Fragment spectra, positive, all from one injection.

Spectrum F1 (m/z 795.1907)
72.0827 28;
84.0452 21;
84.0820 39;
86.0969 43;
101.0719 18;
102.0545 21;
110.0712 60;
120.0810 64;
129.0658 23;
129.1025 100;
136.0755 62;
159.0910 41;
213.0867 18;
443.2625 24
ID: Low-mass fragments fit 136.0755 C8H10NO+, 129.1025 C6H13N2O+, 129.0658 C5H9N2O2+, 120.0810 C8H10N+, 110.0712 C5H8N3+, 102.0545 C4H8NO2+, 86.0969 C5H12N+. Commonly read as 136.0755 (tyrosine immonium), 120.0810 (phenylalanine immonium), 110.0712 (histidine immonium), though other structures fit. No confident formula. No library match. Retention 285 s.

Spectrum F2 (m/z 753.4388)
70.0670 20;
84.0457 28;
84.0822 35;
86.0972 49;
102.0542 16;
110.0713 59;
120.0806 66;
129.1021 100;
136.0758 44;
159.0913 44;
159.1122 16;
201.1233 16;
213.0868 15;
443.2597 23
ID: Low-mass fragments fit 159.0913 C10H11N2+, 136.0758 C8H10NO+, 129.1021 C6H13N2O+, 120.0806 C8H10N+, 110.0713 C5H8N3+. Commonly read as 159.0913 (tryptophan immonium), 136.0758 (tyrosine immonium), 120.0806 (phenylalanine immonium), though other structures fit. No confident formula. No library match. Retention 286 s.

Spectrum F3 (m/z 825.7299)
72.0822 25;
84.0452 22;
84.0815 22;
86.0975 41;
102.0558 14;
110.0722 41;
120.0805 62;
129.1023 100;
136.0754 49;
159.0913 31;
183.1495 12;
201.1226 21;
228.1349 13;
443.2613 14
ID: Low-mass fragments fit 159.0913 C10H11N2+, 136.0754 C8H10NO+, 129.1023 C6H13N2O+, 120.0805 C8H10N+. Commonly read as 159.0913 (tryptophan immonium), 136.0754 (tyrosine immonium), 120.0805 (phenylalanine immonium), though other structures fit. No confident formula. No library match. Retention 286 s.

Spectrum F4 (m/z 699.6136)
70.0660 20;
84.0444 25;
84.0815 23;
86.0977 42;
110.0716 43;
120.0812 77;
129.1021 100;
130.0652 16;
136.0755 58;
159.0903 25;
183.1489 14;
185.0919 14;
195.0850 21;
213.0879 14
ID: Low-mass fragments fit 136.0755 C8H10NO+, 130.0652 C9H8N+, 129.1021 C6H13N2O+, 120.0812 C8H10N+, 110.0716 C5H8N3+, 84.0444 C4H6NO+. Commonly read as 136.0755 (tyrosine immonium), 130.0652 (indole methylene), 120.0812 (phenylalanine immonium), though other structures fit. No confident formula. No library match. Retention 288 s.

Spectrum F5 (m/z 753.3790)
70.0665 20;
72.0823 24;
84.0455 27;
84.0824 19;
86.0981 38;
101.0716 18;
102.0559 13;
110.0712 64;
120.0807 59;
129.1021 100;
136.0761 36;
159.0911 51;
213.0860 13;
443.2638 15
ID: Tentative composition C38H53N6O10+. The call may need more than this one scan. Confidence 0.57. Retention 291 s.

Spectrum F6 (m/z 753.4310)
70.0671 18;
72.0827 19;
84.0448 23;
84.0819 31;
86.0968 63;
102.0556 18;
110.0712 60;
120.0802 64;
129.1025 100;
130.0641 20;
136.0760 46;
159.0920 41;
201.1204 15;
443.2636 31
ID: Low-mass fragments fit 159.0920 C10H11N2+, 136.0760 C8H10NO+, 129.1025 C6H13N2O+, 110.0712 C5H8N3+, 86.0968 C5H12N+, 84.0448 C4H6NO+. Commonly read as 159.0920 (tryptophan immonium), 136.0760 (tyrosine immonium), 110.0712 (histidine immonium), though other structures fit. No confident formula. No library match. Retention 292 s.

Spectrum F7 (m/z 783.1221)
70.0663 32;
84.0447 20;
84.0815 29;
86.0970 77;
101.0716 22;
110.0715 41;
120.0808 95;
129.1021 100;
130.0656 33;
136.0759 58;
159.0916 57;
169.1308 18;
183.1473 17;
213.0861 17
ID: Low-mass fragments fit 159.0916 C10H11N2+, 136.0759 C8H10NO+, 129.1021 C6H13N2O+, 120.0808 C8H10N+, 110.0715 C5H8N3+, 84.0447 C4H6NO+. Commonly read as 159.0916 (tryptophan immonium), 136.0759 (tyrosine immonium), 120.0808 (phenylalanine immonium), though other structures fit. No confident formula. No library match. Retention 304 s.

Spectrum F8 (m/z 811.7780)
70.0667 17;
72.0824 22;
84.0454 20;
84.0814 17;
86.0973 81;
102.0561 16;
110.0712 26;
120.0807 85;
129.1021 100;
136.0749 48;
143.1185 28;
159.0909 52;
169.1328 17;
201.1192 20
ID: Low-mass fragments fit 129.1021 C6H13N2O+, 120.0807 C8H10N+, 110.0712 C5H8N3+. Commonly read as 120.0807 (phenylalanine immonium), 110.0712 (histidine immonium), though other structures fit. No confident formula. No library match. Retention 304 s.

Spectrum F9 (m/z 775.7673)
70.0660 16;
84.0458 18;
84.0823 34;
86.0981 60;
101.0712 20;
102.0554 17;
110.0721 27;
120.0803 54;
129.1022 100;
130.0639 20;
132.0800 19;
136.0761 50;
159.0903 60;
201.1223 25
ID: Low-mass fragments fit 136.0761 C8H10NO+, 129.1022 C6H13N2O+, 102.0554 C4H8NO2+, 101.0712 C4H9N2O+. Commonly read as 136.0761 (tyrosine immonium), though other structures fit. No confident formula. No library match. Retention 305 s.

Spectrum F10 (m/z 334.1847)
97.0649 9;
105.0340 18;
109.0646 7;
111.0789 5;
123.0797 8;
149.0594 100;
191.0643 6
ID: Low-mass fragments fit 109.0646 C7H9O+, 97.0649 C6H9O+. No confident formula. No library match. Retention 352 s.

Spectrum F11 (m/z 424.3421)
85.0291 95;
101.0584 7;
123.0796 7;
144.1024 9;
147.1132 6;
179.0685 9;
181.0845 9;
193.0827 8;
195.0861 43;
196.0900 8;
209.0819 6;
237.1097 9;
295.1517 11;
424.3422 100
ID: The ion is C25H46NO4+. Likely class: Fatty Acyls. This scan alone may not settle the call. Confidence 0.93. Retention 390 s.

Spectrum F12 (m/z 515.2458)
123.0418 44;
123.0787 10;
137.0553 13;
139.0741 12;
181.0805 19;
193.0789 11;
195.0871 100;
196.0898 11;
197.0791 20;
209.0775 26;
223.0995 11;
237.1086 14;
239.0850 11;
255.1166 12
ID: Tentative composition C21H35N6O9+. The call may need more than this one scan. Confidence 0.72. Retention 411 s.

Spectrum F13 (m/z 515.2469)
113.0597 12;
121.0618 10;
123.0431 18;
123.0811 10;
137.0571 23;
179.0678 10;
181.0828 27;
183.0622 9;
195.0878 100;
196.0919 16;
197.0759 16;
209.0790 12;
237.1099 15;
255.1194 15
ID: Tentative composition C21H35N6O9+. The call may need more than this one scan. Confidence 0.65. Retention 441 s.

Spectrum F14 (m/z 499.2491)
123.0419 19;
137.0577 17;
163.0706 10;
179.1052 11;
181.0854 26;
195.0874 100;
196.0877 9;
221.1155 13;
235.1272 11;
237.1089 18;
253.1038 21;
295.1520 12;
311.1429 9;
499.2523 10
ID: No confident formula. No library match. Retention 453 s.

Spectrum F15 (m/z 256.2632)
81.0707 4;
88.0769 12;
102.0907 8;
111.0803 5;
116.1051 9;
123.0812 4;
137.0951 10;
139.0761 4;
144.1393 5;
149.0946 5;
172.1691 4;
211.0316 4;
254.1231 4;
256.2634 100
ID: The ion is C16H34NO+. This scan alone may not settle the call. Retention 466 s.

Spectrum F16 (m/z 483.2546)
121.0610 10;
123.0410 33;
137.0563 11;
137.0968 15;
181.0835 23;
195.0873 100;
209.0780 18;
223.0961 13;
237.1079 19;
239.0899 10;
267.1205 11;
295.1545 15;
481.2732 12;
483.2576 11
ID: No confident formula. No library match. Retention 471 s.

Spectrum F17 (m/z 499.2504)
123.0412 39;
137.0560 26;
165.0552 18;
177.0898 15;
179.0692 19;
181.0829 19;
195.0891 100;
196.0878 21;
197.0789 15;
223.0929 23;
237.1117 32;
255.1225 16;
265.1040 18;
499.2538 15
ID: Main product ions: 265.1040 C12H18NaO5+, 165.0552 C9H9O3+. Tentative composition C23H40NaO10+. Confidence 0.52. Retention 487 s.

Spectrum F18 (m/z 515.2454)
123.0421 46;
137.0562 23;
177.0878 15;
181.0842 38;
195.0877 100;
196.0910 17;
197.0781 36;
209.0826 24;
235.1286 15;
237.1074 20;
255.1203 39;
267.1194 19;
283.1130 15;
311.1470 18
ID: Tentative composition C21H35N6O9+. The call may need more than this one scan. Confidence 0.63. Retention 515 s.

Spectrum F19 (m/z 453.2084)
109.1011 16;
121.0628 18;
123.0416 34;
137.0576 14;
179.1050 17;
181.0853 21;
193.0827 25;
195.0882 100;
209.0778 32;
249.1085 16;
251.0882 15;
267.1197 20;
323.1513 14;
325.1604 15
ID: Low-mass fragments fit 109.1011 C8H13+. No confident formula. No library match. Retention 540 s.

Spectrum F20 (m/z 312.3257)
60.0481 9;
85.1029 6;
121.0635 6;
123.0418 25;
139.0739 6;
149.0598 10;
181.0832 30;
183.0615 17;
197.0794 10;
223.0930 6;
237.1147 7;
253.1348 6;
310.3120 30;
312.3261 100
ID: Tentative composition C20H42NO+. The call may need more than this one scan. Retention 544 s.

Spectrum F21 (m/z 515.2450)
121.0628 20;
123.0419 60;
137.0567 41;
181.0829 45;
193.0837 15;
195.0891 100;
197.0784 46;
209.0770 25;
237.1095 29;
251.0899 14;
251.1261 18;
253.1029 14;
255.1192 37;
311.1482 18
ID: Tentative composition C21H35N6O9+. The call may need more than this one scan. Confidence 0.78. Retention 546 s.

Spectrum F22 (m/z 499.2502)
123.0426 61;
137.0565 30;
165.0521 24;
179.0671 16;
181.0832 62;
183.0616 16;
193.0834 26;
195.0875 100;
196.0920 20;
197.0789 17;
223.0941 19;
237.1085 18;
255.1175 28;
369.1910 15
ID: Peaks explained: 369.1910 C19H29O7+, 165.0521 C7H10NaO3+. Tentative composition C23H40NaO10+. Confidence 0.52. Retention 551 s.

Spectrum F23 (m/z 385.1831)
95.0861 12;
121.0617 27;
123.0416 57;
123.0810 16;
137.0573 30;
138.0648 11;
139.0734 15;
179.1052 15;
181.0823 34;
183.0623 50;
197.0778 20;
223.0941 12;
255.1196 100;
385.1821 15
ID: Main product ions: 179.1052 C9H16NaO2+, 139.0734 C6H12NaO2+, 123.0810 C8H11O+, 95.0861 C7H11+. Tentative composition C17H30NaO8+. Confidence 0.60. Retention 560 s.

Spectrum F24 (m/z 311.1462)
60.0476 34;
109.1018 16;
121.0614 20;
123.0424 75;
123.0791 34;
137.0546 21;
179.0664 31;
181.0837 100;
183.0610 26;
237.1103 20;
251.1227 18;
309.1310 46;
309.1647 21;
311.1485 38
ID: Tentative composition C14H24NaO6+. The call may need more than this one scan. Confidence 0.72. Retention 572 s.

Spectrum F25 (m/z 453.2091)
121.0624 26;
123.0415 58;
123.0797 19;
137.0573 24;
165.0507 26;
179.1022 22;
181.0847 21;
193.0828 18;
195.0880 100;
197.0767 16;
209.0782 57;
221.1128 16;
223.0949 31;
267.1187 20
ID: No confident formula. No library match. Retention 578 s.

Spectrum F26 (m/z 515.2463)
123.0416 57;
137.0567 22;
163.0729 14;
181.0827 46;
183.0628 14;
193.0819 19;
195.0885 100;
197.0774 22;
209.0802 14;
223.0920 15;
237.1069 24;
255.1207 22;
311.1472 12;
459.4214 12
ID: Tentative composition C21H35N6O9+. The call may need more than this one scan. Confidence 0.67. Retention 579 s.

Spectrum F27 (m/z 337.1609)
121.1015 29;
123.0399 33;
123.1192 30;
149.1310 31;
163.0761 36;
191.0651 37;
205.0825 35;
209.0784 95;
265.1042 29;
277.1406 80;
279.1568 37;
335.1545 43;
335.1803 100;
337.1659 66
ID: Losses from the precursor: C2H4O2 to 277.1406. Low-mass fragments fit 121.1015 C9H13+. No confident formula. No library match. Retention 581 s.

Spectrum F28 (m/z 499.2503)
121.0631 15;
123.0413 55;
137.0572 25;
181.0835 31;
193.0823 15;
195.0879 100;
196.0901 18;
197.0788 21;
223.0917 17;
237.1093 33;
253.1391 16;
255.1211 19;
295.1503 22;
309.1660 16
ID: Tentative composition C23H40NaO10+. Confidence 0.52. Retention 584 s.

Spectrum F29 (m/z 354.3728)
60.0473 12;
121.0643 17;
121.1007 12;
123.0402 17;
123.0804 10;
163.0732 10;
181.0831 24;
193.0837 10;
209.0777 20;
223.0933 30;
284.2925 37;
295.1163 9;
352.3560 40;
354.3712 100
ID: The ion is C23H48NO+. This scan alone may not settle the call. Retention 585 s.

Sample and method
Species: Rattus sp.
Acquired on: maXis
Preparation in this study: C18 reversed-phase UHPLC with Bruker maXis Impact, positive polarity LC-MS/MS.
This injection: extract: dilution 5X; material: pelvic floor muscle
Title: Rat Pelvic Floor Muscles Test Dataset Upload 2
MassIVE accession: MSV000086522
